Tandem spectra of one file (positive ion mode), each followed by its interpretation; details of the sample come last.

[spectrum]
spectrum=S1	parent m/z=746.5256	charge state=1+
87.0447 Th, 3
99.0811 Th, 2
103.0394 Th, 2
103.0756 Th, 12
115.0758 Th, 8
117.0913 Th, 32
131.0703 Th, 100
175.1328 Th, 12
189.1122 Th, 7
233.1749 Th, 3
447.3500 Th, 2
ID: C36H76NO14+; most likely C36H72O14 as [M+NH4]+. No structure assigned. Confidence 0.74. Eluted at 590 s.
Candidates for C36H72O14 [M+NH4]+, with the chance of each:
- 0.10 CC(O)COC(C)COC(C)COC(C)COC(C)COC(C)COC(C)COC(C)COC(C)COC(C)COC(C)COC(C)C(=O)O (in silico)
- 0.05 CC(O)COC(C)COC(C)COC(C)COC(C)COC(C)COC(C)COC(C)COC(C)COC(C)COC(C)COCCC(=O)O
- 0.85 not listed
Peak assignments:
- 103.0756 = C5H11O2+
- 115.0758 = C6H11O2+
- 117.0913 = C6H13O2+
- 131.0703 = C6H11O3+
- 175.1328 = C9H19O3+
- 189.1122 = C9H17O4+

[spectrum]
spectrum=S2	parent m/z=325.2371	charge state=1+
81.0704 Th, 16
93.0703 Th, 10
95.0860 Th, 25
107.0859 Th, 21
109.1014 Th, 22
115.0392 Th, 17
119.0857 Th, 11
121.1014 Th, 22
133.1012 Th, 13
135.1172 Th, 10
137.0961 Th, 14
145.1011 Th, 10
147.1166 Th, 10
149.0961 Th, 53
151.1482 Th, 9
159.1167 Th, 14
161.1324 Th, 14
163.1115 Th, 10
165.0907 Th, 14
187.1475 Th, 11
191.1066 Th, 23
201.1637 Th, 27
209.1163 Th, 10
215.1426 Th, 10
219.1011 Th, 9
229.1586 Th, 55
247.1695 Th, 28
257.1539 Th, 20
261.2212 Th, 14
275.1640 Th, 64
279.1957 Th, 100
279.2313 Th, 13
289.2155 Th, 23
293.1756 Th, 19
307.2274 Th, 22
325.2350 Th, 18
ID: C19H33O4+; most likely C19H32O4 as [M+H]+. No structure assigned. Confidence 0.74. Eluted at 598 s.
Peak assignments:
- 81.0704 = C6H9+
- 93.0703 = C7H9+
- 95.0860 = C7H11+
- 107.0859 = C8H11+
- 109.1014 = C8H13+
- 115.0392 = C5H7O3+
- 119.0857 = C9H11+
- 121.1014 = C9H13+
- 133.1012 = C10H13+
- 135.1172 = C10H15+
- 137.0961 = C9H13O+
- 145.1011 = C11H13+
- 147.1166 = C11H15+
- 149.0961 = C10H13O+
- 151.1482 = C11H19+
- 159.1167 = C12H15+
- 161.1324 = C12H17+
- 163.1115 = C11H15O+
- 165.0907 = C10H13O2+
- 229.1586 = C16H21O+ (loss of C3H12O3)
- 247.1695 = C16H23O2+ (loss of C3H10O2)
- 261.2212 = C18H29O+ (loss of CH2O2 + H2O)
- 279.1957 = C17H27O3+ (loss of C2H6O)
- 307.2274 = C19H31O3+ (loss of H2O)
- 325.2350 = precursor

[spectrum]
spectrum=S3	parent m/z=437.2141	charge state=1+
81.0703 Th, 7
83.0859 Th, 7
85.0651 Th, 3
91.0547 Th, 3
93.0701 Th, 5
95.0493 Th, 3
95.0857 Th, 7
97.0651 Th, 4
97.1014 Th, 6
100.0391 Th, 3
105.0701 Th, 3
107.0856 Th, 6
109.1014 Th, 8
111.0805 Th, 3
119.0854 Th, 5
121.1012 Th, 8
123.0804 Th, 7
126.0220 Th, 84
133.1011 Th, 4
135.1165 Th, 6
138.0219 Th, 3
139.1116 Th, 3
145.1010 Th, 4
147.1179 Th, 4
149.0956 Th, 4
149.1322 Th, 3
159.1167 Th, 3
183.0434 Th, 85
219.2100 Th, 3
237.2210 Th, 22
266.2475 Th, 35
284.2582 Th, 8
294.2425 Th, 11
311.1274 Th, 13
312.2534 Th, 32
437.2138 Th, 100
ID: Ion formula probably C21H34NaO8+. This ion alone may not settle the call. Eluted at 596 s.

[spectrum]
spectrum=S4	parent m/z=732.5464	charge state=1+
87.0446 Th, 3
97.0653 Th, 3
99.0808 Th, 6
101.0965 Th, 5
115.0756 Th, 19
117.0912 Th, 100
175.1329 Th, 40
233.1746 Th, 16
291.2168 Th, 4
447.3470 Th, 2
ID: Likely PPG (12), CC(O)COC(C)COC(C)COC(C)COC(C)COC(C)COC(C)COC(C)COC(C)COC(C)COC(C)COC(C)CO (C36H74O13, [M+NH4]+). Likely class: Organooxygen compounds. Confidence 0.89. Eluted at 592 s.
Candidates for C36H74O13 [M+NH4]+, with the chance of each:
- 0.89 PPG (12), CC(O)COC(C)COC(C)COC(C)COC(C)COC(C)COC(C)COC(C)COC(C)COC(C)COC(C)COC(C)CO
- 0.11 not listed
Peak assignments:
- 99.0808 = C6H11O+
- 101.0965 = C6H13O+
- 115.0756 = C6H11O2+
- 117.0912 = C6H13O2+
- 175.1329 = C9H19O3+
- 233.1746 = C12H25O4+

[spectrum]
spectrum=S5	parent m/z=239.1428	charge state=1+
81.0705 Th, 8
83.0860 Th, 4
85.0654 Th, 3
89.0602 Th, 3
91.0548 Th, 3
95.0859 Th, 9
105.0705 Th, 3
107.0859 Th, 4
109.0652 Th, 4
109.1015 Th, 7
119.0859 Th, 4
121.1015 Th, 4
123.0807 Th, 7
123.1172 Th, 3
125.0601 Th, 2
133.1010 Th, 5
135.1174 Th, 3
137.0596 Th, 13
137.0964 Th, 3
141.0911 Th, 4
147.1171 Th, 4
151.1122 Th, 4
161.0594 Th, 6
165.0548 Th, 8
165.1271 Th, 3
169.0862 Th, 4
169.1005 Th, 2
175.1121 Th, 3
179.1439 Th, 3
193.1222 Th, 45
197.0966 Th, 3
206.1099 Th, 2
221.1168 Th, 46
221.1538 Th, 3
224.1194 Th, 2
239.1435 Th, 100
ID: Ion formula probably C17H19O+. The call may need more than this one scan. Some main peaks are unassigned, so the spectrum may be mixed. Eluted at 592 s.

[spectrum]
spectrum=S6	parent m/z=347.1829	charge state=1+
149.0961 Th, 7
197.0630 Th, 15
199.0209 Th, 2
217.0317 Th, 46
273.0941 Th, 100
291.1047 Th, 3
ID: Ion formula C18H28NaO5+; adduct and structure open. This ion alone may not settle the call. Some main peaks are unassigned, so the spectrum may be mixed. Eluted at 600 s.

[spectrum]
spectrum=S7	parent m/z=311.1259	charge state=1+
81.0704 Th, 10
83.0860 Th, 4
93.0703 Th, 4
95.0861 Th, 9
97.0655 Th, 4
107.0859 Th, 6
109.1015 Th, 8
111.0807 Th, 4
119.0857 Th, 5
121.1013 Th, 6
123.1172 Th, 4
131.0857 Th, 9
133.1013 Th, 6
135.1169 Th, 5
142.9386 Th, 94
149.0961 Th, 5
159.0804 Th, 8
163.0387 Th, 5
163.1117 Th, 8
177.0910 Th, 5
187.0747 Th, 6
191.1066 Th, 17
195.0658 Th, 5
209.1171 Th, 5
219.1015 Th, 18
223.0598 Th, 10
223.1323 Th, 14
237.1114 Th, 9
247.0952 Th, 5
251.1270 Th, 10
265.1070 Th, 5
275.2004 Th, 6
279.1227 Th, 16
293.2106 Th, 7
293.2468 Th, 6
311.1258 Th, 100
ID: Fragments with one fitting formula: 163.1117 C11H15O+, 159.0804 C11H11O+, 149.0961 C10H13O+, 135.1169 C10H15+, 133.1013 C10H13+, 131.0857 C10H11+, 121.1013 C9H13+, 119.0857 C9H11+, 109.1015 C8H13+, 107.0859 C8H11+, 95.0861 C7H11+, 81.0704 C6H9+. No formula scored well. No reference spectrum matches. Eluted at 594 s.

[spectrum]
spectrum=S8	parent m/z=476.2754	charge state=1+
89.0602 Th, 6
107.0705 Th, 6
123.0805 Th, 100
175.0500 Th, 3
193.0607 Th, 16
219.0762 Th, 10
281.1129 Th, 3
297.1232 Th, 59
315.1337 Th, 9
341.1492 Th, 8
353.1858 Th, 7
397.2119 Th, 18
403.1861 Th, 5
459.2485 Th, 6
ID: C25H38N3O6+; most likely C25H34N2O6 as [M+NH4]+. No structure assigned. Confidence 0.87. Eluted at 593 s.
Peak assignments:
- 107.0705 = C4H11O3+
- 123.0805 = C8H11O+
- 193.0607 = C9H9N2O3+
- 219.0762 = C11H11N2O3+
- 315.1337 = C17H19N2O4+
- 397.2119 = C23H29N2O4+ (loss of C2H9NO2)
- 403.1861 = C21H27N2O6+ (loss of C4H11N)
- 459.2485 = C25H35N2O6+ (loss of NH3)

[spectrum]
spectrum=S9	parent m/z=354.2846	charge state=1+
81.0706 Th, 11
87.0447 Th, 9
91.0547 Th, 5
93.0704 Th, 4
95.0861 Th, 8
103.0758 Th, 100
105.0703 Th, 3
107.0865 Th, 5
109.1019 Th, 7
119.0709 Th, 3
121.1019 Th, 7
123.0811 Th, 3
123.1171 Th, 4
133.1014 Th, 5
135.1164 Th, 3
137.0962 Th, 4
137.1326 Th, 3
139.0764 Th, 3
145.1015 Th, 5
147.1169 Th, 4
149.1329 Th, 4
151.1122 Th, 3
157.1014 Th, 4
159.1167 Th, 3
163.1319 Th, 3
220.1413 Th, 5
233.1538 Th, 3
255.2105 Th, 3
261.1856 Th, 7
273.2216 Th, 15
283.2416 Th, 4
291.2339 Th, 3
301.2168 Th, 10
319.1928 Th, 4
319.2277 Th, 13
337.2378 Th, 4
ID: C17H40NO6+; most likely C17H36O6 as [M+NH4]+. No structure assigned. A better scan would help confirm this. Confidence 0.83. Eluted at 592 s.
Candidates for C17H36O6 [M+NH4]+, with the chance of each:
- 0.39 CCCCOCCOCCOCOCCOCCOCCCC
- 0.10 CC(C)COCCOCCOCOCCOCCOCC(C)C
- 0.51 not listed
Peak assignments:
- 81.0706 = C6H9+
- 87.0447 = C4H7O2+
- 91.0547 = C7H7+
- 95.0861 = C7H11+
- 103.0758 = C5H11O2+
- 107.0865 = C8H11+
- 109.1019 = C8H13+
- 121.1019 = C9H13+
- 123.1171 = C9H15+
- 133.1014 = C10H13+
- 145.1015 = C11H13+
- 147.1169 = C11H15+
- 149.1329 = C11H17+

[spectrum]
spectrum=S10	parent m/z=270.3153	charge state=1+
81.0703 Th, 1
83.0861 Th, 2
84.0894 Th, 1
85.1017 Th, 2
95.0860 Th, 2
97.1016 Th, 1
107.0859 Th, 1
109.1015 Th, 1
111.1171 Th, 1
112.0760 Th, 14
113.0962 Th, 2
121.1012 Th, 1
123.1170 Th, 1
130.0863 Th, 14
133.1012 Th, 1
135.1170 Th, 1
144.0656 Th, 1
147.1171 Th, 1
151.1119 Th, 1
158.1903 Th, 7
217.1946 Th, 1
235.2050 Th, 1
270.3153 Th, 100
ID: Ion formula probably C18H40N+. The call may need more than this one scan. Eluted at 594 s.

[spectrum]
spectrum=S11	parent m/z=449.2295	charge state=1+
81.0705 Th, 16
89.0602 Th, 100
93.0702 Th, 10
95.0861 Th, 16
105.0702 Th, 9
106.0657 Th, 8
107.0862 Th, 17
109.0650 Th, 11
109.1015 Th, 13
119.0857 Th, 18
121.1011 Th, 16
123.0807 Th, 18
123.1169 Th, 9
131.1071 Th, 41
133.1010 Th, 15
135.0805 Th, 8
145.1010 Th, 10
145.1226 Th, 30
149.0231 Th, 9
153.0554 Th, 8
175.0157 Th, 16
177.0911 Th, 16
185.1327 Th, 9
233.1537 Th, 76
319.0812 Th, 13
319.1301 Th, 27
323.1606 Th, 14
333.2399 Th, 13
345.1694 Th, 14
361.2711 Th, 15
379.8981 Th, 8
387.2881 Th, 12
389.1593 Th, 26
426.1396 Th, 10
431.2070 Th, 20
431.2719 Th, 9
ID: C21H38O8P+; most likely C21H37O8P as [M+H]+. No structure assigned. A better scan would help confirm this. Confidence 0.82. Eluted at 598 s.
Candidates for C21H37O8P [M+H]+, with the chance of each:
- 0.17 CCCCOCCOCCOP(=O)(OCCOCCOCCC)Oc1ccccc1 (in silico)
- 0.83 not listed
Peak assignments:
- 81.0705 = C6H9+
- 89.0602 = C4H9O2+
- 93.0702 = C7H9+
- 95.0861 = C7H11+
- 105.0702 = C8H9+
- 107.0862 = C8H11+
- 109.0650 = C7H9O+
- 109.1015 = C8H13+
- 119.0857 = C9H11+
- 121.1011 = C9H13+
- 123.0807 = C8H11O+
- 123.1169 = C9H15+
- 131.1071 = C7H15O2+
- 133.1010 = C10H13+
- 135.0805 = C9H11O+
- 145.1010 = C11H13+
- 145.1226 = C8H17O2+
- 149.0231 = C8H5O3+
- 153.0554 = C8H9O3+
- 175.0157 = C6H8O4P+
- 177.0911 = C11H13O2+
- 185.1327 = C14H17+
- 233.1537 = C15H21O2+
- 319.1301 = C14H24O6P+
- 345.1694 = C20H25O5+

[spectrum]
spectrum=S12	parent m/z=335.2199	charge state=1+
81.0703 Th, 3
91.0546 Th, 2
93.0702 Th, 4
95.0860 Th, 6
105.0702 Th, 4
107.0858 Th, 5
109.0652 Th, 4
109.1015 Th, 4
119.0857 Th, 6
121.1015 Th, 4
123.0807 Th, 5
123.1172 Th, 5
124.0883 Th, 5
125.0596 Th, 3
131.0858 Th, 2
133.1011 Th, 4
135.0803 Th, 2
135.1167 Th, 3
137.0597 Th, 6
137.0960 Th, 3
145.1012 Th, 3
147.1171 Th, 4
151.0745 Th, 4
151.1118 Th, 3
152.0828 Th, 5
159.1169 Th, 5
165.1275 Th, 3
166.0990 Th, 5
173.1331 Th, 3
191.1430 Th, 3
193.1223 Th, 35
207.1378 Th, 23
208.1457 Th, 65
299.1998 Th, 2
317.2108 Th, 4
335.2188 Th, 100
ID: Fragments with one fitting formula: 159.1169 C12H15+, 147.1171 C11H15+, 133.1011 C10H13+, 123.1172 C9H15+, 123.0807 C8H11O+, 121.1015 C9H13+, 119.0857 C9H11+, 109.1015 C8H13+, 109.0652 C7H9O+, 107.0858 C8H11+, 105.0702 C8H9+, 95.0860 C7H11+, 93.0702 C7H9+, 81.0703 C6H9+. No formula scored well. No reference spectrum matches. Eluted at 599 s.

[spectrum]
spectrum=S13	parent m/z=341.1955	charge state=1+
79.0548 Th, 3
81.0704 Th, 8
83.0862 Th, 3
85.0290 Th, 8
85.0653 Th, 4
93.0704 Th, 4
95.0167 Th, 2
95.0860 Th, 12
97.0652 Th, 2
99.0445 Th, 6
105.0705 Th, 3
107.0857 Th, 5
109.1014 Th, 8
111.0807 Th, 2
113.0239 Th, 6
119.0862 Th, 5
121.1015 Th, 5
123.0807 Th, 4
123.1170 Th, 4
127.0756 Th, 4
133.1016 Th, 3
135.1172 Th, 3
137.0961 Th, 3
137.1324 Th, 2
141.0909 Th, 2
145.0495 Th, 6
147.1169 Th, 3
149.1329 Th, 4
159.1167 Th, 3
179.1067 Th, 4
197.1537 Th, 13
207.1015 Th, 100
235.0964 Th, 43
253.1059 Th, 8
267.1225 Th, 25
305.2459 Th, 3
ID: C18H29O6+; most likely C18H28O6 as [M+H]+. No structure assigned. Confidence 0.86. Eluted at 595 s.
Peak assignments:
- 81.0704 = C6H9+
- 85.0290 = C4H5O2+
- 85.0653 = C5H9O+
- 93.0704 = C7H9+
- 95.0860 = C7H11+
- 99.0445 = C5H7O2+
- 107.0857 = C8H11+
- 109.1014 = C8H13+
- 113.0239 = C5H5O3+
- 119.0862 = C9H11+
- 121.1015 = C9H13+
- 123.0807 = C8H11O+
- 145.0495 = C6H9O4+
- 179.1067 = C11H15O2+
- 197.1537 = C12H21O2+
- 207.1015 = C12H15O3+
- 267.1225 = C14H19O5+ (loss of C4H10O)

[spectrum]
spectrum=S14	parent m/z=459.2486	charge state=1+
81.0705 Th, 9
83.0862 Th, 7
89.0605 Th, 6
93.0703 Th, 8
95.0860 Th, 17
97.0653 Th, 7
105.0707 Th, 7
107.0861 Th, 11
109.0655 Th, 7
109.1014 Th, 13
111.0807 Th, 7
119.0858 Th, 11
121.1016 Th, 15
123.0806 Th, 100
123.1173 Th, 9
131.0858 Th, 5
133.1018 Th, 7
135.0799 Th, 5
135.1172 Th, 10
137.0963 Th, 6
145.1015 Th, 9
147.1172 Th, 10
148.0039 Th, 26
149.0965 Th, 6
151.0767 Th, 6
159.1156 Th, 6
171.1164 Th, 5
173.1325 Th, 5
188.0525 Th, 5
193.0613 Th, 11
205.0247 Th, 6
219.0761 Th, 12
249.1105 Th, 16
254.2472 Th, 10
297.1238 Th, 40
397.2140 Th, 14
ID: C25H35N2O6+; most likely C25H34N2O6 as [M+H]+. No structure assigned. A better scan would help confirm this. Confidence 0.84. Eluted at 595 s.
Peak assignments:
- 81.0705 = C6H9+
- 83.0862 = C6H11+
- 93.0703 = C7H9+
- 95.0860 = C7H11+
- 97.0653 = C6H9O+
- 105.0707 = C8H9+
- 107.0861 = C8H11+
- 109.0655 = C7H9O+
- 109.1014 = C8H13+
- 111.0807 = C7H11O+
- 119.0858 = C9H11+
- 121.1016 = C9H13+
- 123.0806 = C8H11O+
- 123.1173 = C9H15+
- 131.0858 = C10H11+
- 133.1018 = C10H13+
- 135.0799 = C9H11O+
- 135.1172 = C10H15+
- 137.0963 = C9H13O+
- 145.1015 = C11H13+
- 147.1172 = C11H15+
- 149.0965 = C10H13O+
- 171.1164 = C13H15+
- 173.1325 = C13H17+
- 193.0613 = C9H9N2O3+
- 205.0247 = C9H5N2O4+
- 219.0761 = C11H11N2O3+
- 297.1238 = C17H17N2O3+
- 397.2140 = C23H29N2O4+ (loss of C2H6O2)

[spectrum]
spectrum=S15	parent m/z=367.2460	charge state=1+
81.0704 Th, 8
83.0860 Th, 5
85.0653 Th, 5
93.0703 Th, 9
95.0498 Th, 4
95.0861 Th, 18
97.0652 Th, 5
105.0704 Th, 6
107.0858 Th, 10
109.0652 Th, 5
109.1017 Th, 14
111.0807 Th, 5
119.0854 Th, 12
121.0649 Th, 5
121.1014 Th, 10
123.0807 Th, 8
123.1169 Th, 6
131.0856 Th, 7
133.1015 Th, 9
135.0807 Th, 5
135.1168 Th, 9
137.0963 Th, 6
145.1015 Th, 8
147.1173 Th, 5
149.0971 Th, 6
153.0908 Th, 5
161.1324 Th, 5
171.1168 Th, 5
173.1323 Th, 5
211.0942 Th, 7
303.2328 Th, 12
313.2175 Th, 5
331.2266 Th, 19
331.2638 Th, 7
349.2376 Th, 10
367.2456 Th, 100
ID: Precursor loses 2 H2O to 331.2266. Fragments with one fitting formula: 173.1323 C13H17+, 171.1168 C13H15+, 161.1324 C12H17+, 147.1173 C11H15+, 145.1015 C11H13+, 137.0963 C9H13O+, 135.1168 C10H15+, 135.0807 C9H11O+, 133.1015 C10H13+, 131.0856 C10H11+, 123.1169 C9H15+, 123.0807 C8H11O+, 121.1014 C9H13+, 121.0649 C8H9O+, 119.0854 C9H11+, 111.0807 C7H11O+, 109.1017 C8H13+, 109.0652 C7H9O+, 107.0858 C8H11+, 105.0704 C8H9+, 97.0652 C6H9O+, 95.0861 C7H11+, 95.0498 C6H7O+, 93.0703 C7H9+, 85.0653 C5H9O+, 83.0860 C6H11+, 81.0704 C6H9+. No formula scored well. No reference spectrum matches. Eluted at 587 s.

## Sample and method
Source given for the study: environmental samples
Instrument: Q Exactive
Preparation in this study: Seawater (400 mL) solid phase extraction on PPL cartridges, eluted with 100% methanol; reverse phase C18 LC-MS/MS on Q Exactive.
Depth (m): 10
Material: seawater dissolved organic matter
Method: C18 reverse phase, Q Exactive
Extract: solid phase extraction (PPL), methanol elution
Setting: reef
Title: DOM samples from Aruba 2019
Repository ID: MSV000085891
